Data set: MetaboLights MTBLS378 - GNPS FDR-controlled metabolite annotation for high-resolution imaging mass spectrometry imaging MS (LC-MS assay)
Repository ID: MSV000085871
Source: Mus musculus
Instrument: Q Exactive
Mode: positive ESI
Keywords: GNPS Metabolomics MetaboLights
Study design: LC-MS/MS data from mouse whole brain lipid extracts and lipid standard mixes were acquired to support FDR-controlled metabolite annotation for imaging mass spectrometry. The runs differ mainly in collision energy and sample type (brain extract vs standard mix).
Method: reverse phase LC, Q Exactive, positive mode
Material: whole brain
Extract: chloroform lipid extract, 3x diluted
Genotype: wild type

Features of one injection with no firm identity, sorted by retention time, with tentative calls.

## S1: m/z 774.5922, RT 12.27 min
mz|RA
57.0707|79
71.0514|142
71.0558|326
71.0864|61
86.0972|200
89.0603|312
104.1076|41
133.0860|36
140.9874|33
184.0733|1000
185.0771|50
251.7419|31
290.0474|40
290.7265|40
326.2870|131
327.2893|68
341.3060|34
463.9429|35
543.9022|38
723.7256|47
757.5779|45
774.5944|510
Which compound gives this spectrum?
Small ions: 89.0603 C4H9O2+, 86.0972 C5H12N+, 71.0864 C5H11+, 57.0707 C4H9+. No confident formula. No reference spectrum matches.

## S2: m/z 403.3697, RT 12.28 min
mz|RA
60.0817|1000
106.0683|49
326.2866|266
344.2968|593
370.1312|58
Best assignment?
Neutral losses: C3H9N to 344.2968. Small ions: 60.0817 C3H10N+. Candidate ion formulas, none certain: C26H47N2O+ (score 0.23, explains 83%). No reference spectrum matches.

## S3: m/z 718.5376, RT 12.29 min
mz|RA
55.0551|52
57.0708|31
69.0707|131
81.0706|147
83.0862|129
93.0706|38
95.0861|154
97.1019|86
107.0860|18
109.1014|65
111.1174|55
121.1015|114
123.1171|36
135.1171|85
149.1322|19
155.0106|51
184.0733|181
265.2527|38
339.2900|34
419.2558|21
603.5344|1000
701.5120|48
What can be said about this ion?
Composition C39H77NO8P+; not identified further.
